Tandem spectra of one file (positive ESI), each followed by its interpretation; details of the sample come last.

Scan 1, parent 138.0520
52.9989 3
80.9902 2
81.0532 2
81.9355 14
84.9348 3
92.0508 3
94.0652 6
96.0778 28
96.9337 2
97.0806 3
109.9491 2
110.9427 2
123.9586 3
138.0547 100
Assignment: Ion formula probably C7H8NO2+. It comes off at 0.1 min.

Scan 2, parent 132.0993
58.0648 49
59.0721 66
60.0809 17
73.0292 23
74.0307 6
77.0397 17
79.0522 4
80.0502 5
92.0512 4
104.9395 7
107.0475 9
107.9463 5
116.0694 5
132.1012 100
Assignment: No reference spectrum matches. No confident formula. By mass alone: 116.0694 C5H10NO2+, 60.0809 C3H10N+, 58.0648 C3H8N+. It comes off at 0.2 min.

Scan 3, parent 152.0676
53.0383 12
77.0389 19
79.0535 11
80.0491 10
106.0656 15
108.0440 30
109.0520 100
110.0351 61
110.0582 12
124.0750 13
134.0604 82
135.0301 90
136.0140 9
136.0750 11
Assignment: Ion formula probably C6H11NNaO2+. A better scan would help confirm this. It comes off at 0.4 min.

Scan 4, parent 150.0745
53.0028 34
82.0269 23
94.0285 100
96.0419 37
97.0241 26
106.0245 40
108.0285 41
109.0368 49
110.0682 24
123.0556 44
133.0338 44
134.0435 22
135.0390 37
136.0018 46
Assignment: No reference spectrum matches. No confident formula. Precursor loses C3H6 to 108.0285, 3 H2O to 96.0419. It comes off at 0.5 min.

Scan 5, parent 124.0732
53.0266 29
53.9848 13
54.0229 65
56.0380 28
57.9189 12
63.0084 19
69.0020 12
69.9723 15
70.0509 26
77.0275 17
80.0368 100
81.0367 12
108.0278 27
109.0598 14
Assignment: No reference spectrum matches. No confident formula. It comes off at 0.5 min.

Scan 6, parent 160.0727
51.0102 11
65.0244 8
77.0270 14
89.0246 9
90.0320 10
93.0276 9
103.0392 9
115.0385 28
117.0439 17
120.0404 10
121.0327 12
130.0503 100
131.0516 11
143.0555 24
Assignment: Ion formula probably C8H11NNaO+. Another ion of the same compound would help confirm this. Some main peaks are unassigned, so the spectrum may be mixed. It comes off at 0.5 min.

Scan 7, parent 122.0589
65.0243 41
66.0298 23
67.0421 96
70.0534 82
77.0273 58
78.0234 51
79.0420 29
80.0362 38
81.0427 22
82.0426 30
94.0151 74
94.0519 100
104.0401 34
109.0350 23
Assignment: Ion formula probably C7H8NO+. A better scan would help confirm this. It comes off at 0.5 min.

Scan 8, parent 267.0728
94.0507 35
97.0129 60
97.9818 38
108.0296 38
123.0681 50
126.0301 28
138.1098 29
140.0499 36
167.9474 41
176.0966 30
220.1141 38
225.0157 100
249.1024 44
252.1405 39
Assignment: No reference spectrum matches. No confident formula. It comes off at 0.6 min.

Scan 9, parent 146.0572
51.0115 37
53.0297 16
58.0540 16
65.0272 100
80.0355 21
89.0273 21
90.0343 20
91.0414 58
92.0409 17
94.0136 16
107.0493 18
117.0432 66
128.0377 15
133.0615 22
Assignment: Ion formula probably C7H9NNaO+. A better scan would help confirm this. It comes off at 0.7 min.

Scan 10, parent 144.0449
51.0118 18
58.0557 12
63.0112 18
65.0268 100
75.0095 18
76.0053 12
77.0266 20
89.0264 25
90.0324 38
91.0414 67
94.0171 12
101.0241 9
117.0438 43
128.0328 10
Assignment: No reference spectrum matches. No confident formula. It comes off at 0.7 min.

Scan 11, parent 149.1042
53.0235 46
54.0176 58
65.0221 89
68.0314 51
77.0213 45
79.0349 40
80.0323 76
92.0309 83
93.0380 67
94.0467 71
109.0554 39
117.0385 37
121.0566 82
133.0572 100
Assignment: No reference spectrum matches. No confident formula. It comes off at 0.8 min.

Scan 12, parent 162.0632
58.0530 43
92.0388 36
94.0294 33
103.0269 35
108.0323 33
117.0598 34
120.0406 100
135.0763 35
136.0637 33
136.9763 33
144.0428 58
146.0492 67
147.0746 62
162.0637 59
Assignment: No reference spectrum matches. No confident formula. Precursor loses 3 H2O to 108.0323. It comes off at 0.9 min.

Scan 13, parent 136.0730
80.9899 6
81.9353 6
84.0768 6
91.0518 64
92.0552 12
95.0400 6
96.0797 6
107.0450 4 C5H8NaO+ loss of CH3N
109.0069 6
118.0605 6
119.0460 67 C6H8NaO+ loss of NH3
120.0434 27
123.0523 3
136.0732 100 precursor
Assignment: Ion formula probably C6H11NNaO+. It comes off at 1.0 min.
Candidates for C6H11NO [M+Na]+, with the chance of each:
N-isopropylacrylamide, C=CC(=O)NC(C)C (23%)
something else (77%)

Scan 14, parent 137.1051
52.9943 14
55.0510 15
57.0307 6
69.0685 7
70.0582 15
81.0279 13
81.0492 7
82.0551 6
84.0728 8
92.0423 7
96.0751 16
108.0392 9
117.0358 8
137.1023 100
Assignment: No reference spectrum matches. No confident formula. By mass alone: 69.0685 C5H9+. It comes off at 1.1 min.

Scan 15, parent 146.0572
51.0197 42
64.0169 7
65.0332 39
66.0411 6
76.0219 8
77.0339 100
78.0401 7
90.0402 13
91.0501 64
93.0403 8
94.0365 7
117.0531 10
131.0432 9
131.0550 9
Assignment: The ion is C7H9NNaO+. A better scan would help confirm this. Some main peaks are unassigned, so the spectrum may be mixed. It comes off at 1.1 min.

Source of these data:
Source: Antarctic bacteria
Mass spectrometer: Agilent QTOF
Study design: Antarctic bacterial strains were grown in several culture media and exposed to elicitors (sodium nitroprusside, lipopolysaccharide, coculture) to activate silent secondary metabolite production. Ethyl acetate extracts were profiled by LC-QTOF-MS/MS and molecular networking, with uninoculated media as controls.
Treatment: sodium nitroprusside (SNP)
Title: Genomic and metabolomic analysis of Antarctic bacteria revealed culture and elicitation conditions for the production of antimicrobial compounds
